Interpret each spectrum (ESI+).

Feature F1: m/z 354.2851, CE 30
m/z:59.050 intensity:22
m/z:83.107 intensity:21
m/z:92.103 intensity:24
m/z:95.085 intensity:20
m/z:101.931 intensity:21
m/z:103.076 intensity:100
Peaks explained: 103.076 C5H11O2+, 95.085 C7H11+, 59.050 C3H7O+. Ion formula probably C17H40NO6+. Likely class: Organooxygen compounds. Confidence 0.71. The spectrum may be mixed. Elutes at 247 s.
Ranked candidates for C17H36O6 [M+NH4]+: CCCCCCOCCOCCOCCOCCOCCOC 13%; 1,7-bis[2-(2-methoxyethoxy)ethoxy]heptane, COCCOCCOCCCCCCCOCCOCCOC 3%; not listed 84%

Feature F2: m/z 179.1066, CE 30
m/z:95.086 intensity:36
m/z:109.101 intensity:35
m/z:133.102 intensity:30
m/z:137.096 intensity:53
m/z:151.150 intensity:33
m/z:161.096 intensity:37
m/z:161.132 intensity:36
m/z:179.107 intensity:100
Neutral losses: H2O to 161.096, C2H2O to 137.096, CH2O2 to 133.102. Ion C11H15O2+, likely [M+H]+ of C11H14O2; structure open. Confidence 0.86. The spectrum may be mixed. Elutes at 246 s.

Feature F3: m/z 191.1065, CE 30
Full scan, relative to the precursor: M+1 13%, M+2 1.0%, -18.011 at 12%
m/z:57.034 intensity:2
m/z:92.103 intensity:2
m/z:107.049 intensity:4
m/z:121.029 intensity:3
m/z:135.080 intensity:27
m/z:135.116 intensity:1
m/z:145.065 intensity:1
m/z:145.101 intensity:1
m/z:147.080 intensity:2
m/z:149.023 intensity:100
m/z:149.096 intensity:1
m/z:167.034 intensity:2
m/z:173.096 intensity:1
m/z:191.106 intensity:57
Ion formula C12H15O2+; adduct and structure open. This ion alone may not settle the call. Much of the strong signal is not assigned to this ion. Elutes at 247 s.

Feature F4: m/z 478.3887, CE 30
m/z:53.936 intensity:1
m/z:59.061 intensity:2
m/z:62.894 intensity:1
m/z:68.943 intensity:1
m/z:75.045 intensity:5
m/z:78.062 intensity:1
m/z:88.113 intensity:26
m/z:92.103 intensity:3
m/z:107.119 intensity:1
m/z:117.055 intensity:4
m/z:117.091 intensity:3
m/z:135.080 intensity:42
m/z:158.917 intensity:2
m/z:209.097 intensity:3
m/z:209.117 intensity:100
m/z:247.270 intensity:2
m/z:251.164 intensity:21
Peaks explained: 209.117 C12H17O3+, 135.080 C9H11O+, 88.113 C5H14N+, 75.045 C3H7O2+. Ion formula probably C29H52NO4+. Confidence 0.62. The spectrum may be mixed. Elutes at 247 s.

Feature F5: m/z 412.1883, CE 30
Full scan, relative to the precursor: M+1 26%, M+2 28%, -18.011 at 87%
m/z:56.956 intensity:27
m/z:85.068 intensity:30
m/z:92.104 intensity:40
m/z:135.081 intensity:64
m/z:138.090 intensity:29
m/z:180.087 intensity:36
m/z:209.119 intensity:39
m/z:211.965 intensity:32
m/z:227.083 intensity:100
Fragment formulas: 227.083 C12H16ClO2+, 135.081 C9H11O+. Ion formula probably C21H31ClNO5+. Likely class: Benzene and substituted derivatives. Confidence 0.75. Elutes at 248 s.

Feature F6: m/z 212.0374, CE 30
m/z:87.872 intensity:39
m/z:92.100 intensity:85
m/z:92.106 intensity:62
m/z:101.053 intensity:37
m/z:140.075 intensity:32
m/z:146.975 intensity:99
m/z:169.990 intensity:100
Reads as iron adduct ion (FeC8H14NO2+). A better scan would help confirm this. Confidence 0.70. The spectrum may be mixed. Elutes at 248 s.

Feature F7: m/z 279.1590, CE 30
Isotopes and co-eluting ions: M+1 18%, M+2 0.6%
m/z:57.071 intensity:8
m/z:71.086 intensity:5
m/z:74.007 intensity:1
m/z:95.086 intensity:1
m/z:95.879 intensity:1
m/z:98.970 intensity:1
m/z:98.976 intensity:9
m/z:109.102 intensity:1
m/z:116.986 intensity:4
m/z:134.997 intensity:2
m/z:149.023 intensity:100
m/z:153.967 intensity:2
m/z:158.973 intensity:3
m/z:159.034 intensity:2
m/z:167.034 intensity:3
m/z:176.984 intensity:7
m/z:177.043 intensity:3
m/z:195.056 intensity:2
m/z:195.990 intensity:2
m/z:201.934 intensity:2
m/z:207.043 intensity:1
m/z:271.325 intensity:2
Tentatively MEHP, CCCCC(CC)COC(=O)c1ccccc1C(=O)O (C16H22O4, [M+H]+). Likely class: Benzene and substituted derivatives. Confidence 0.55. Elutes at 248 s.
Ranked candidates for C16H22O4 [M+H]+: MEHP, CCCCC(CC)COC(=O)c1ccccc1C(=O)O 55%; Dibutyl phthalate, CCCCOC(=O)c1ccccc1C(=O)OCCCC 8%; Octyl hydrogen phthalate, CCCCCCCCOC(=O)c1ccccc1C(=O)O 6%; Diisobutyl phthalate, CC(C)COC(=O)c1ccccc1C(=O)OCC(C)C 4%; not listed 27%

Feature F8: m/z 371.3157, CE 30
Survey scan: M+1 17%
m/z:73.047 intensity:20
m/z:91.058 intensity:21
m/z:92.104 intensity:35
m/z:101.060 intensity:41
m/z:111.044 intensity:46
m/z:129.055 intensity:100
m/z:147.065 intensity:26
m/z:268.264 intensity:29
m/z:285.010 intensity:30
Ion formula C22H43O4+; adduct and structure open. A better scan would help confirm this. Confidence 0.97. Elutes at 248 s.

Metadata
Organism or sample type: Homo sapiens
MS platform: Thermo Q Exactive Orbitrap
Study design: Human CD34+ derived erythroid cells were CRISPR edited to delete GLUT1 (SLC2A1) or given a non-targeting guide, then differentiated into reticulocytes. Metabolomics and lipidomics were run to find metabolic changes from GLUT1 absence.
Extract: MeOH:MeCN:H2O (5:3:2)
Method: lipidomics, positive mode
Material: cultured CD34+-derived reticulocytes
Data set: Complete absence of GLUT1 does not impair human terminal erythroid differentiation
